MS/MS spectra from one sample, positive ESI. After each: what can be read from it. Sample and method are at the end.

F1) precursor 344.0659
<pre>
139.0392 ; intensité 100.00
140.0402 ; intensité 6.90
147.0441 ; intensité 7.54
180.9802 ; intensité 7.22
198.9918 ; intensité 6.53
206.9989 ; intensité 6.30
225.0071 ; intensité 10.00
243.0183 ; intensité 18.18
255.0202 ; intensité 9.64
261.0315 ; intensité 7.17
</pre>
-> Fragments with one fitting formula: 139.0392 C7H7O3+. Formula: undetermined. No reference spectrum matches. Observed at 1.5 min.

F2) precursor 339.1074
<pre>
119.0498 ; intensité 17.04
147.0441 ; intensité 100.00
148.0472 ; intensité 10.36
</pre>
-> [M+H]+ of C16H18O8; a weak lead is 4-P-Coumaroylquinic acid, O=C(C=Cc1ccc(O)cc1)OC1C(O)CC(O)(C(=O)O)CC1O or something close to it. Observed at 1.6 min.
Structure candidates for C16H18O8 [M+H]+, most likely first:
0.30 O=C(C=Cc1ccc(O)cc1)OC1CC(O)(C(=O)O)CC(O)C1O
0.12 4-P-Coumaroylquinic acid, O=C(C=Cc1ccc(O)cc1)OC1C(O)CC(O)(C(=O)O)CC1O
0.58 not listed
Annotated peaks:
147.0441 = C9H7O2+
119.0498 = C8H7O+

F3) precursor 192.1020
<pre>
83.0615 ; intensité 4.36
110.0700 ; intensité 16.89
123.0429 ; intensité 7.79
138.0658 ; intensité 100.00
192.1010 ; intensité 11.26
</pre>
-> The ion is C11H14NO2+. A better scan would help confirm this. Much of the strong signal is not assigned to this ion. Observed at 2.7 min.

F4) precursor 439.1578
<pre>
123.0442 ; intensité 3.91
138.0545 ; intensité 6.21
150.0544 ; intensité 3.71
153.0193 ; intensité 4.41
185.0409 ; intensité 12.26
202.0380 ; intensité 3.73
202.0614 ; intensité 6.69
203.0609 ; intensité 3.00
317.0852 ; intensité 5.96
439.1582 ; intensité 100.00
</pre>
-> The ion is C19H28NaO10+. A better scan would help confirm this. Observed at 2.9 min.

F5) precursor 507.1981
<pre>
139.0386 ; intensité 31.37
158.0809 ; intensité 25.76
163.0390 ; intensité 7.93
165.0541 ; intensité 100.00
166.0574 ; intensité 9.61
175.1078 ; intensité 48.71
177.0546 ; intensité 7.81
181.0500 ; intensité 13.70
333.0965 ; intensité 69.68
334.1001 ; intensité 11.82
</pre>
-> C24H31N2O10+; most likely C24H30N2O10 as [M+H]+. No structure assigned. Observed at 3.2 min.
Annotated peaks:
333.0965 = C17H17O7+
181.0500 = C9H9O4+
177.0546 = C10H9O3+
175.1078 = C7H15N2O3+
165.0541 = C9H9O3+
163.0390 = C9H7O3+
158.0809 = C7H12NO3+
139.0386 = C7H7O3+

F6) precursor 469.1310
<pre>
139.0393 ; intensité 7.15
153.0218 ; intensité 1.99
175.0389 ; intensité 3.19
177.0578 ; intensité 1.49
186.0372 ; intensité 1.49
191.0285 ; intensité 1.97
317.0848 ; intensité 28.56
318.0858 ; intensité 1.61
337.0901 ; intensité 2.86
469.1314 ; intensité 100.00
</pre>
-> Likely Gaultherin, COC(=O)c1ccccc1OC1OC(COC2OCC(O)C(O)C2O)C(O)C(O)C1O or a close isomer (C19H26O12, [M+Na]+). Observed at 3.3 min.
Structure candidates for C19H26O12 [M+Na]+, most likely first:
0.38 Gaultherin, COC(=O)c1ccccc1OC1OC(COC2OCC(O)C(O)C2O)C(O)C(O)C1O
0.62 not listed
Annotated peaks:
469.1314 = precursor
337.0901 = C14H18NaO8+
317.0848 = C11H18NaO9+
175.0389 = C10H7O3+
139.0393 = C7H7O3+

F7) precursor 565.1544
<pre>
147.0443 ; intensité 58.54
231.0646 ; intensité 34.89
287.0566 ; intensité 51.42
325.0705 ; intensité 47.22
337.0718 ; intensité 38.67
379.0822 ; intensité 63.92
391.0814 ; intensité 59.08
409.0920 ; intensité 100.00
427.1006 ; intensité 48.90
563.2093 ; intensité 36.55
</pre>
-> The ion is C26H29O14+. Observed at 3.4 min.

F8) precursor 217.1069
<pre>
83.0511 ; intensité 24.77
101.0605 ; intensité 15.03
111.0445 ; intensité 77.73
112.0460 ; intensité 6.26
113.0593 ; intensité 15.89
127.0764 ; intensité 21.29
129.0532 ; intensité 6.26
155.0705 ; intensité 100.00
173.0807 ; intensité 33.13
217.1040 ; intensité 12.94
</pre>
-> [M+H]+ of C10H16O5; best candidate, uncertain: Lactone G (AA-DEG), O=C1CCCCC(=O)OCCOCCO1. Observed at 3.5 min.
Structure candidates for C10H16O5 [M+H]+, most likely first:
0.61 Lactone G (AA-DEG), O=C1CCCCC(=O)OCCOCCO1
0.39 not listed
Annotated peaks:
173.0807 = C8H13O4+
155.0705 = C8H11O3+
127.0764 = C7H11O2+
113.0593 = C6H9O2+
111.0445 = C6H7O2+
101.0605 = C5H9O2+

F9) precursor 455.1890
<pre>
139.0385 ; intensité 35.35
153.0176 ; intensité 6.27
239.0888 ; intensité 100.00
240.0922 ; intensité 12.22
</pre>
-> Best ion formula, uncertain: C20H32NaO10+. Observed at 3.5 min.
Annotated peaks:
239.0888 = C10H16NaO5+
153.0176 = C7H5O4+
139.0385 = C7H7O3+

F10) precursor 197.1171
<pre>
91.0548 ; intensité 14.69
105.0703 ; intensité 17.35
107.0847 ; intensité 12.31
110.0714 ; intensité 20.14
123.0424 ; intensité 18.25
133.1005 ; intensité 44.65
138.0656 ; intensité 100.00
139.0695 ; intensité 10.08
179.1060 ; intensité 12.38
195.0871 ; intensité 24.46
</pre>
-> The ion is C11H17O3+. Much of the strong signal is not assigned to this ion. Observed at 3.7 min.

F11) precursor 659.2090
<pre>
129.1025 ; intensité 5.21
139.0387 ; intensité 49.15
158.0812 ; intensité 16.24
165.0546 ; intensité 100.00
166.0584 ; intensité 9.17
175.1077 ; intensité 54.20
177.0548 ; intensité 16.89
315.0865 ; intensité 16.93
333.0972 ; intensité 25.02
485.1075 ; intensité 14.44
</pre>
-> Best ion formula, uncertain: C31H35N2O14+. Observed at 3.8 min.
Annotated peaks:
485.1075 = C24H21O11+
333.0972 = C17H17O7+
315.0865 = C17H15O6+
177.0548 = C10H9O3+
175.1077 = C7H15N2O3+
165.0546 = C9H9O3+
158.0812 = C7H12NO3+
139.0387 = C7H7O3+
129.1025 = C6H13N2O+

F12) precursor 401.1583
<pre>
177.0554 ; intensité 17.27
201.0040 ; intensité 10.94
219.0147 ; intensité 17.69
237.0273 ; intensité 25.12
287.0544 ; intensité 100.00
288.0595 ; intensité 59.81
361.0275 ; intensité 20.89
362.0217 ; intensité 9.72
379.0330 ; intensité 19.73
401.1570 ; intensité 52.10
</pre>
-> Best ion formula, uncertain: C20H26NaO7+. A better scan would help confirm this. Observed at 3.9 min.

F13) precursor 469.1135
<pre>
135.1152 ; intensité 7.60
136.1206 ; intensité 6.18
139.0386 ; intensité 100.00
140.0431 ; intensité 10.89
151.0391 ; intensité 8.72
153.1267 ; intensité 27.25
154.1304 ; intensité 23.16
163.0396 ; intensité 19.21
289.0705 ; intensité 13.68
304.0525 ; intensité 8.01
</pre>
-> [M+H]+ of C24H20O10; best candidate, uncertain: Epigallocatechin 3-O-caffeate, O=C(C=Cc1ccc(O)c(O)c1)OC1Cc2c(O)cc(O)cc2OC1c1cc(O)c(O)c(O)c1. Observed at 3.9 min.
Structure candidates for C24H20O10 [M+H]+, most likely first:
0.51 Epigallocatechin 3-O-caffeate, O=C(C=Cc1ccc(O)c(O)c1)OC1Cc2c(O)cc(O)cc2OC1c1cc(O)c(O)c(O)c1
0.49 not listed
Annotated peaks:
289.0705 = C15H13O6+
163.0396 = C9H7O3+
151.0391 = C8H7O3+
139.0386 = C7H7O3+

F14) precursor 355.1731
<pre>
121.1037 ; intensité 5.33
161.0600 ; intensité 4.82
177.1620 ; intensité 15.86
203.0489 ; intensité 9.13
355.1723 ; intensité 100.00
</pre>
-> C16H28NaO7+; most likely C16H28O7 as [M+Na]+. No structure assigned. Another ion of the same compound would help confirm this. Observed at 4.0 min.
Annotated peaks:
355.1723 = precursor
161.0600 = C10H9O2+

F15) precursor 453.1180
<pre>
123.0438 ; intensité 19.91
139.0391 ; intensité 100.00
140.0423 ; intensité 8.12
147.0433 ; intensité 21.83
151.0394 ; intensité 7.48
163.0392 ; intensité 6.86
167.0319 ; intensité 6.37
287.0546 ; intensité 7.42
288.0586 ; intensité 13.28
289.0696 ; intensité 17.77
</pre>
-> [M+H]+ of C24H20O9; a weak lead is Epigallocatechin 3-O-p-coumarate, O=C(C=Cc1ccc(O)cc1)OC1Cc2c(O)cc(O)cc2OC1c1cc(O)c(O)c(O)c1 or something close to it. Class: Flavonoids. Observed at 4.1 min.
Structure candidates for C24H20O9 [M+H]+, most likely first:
0.38 Epigallocatechin 3-O-p-coumarate, O=C(C=Cc1ccc(O)cc1)OC1Cc2c(O)cc(O)cc2OC1c1cc(O)c(O)c(O)c1
0.62 not listed
Annotated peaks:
289.0696 = C15H13O6+
287.0546 = C15H11O6+
163.0392 = C9H7O3+
151.0394 = C8H7O3+
147.0433 = C9H7O2+
139.0391 = C7H7O3+
123.0438 = C7H7O2+

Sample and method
Source given for the study: food metagenome
Acquired on: maXis
Material: Tea_leaf_green
Food category: food_source_plant
Setting: solid material, frozen
Method: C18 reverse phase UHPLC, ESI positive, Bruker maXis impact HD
Extract: ethanol-water (19:1)
Dataset: GFOP - Food - Beverage - Data set 1
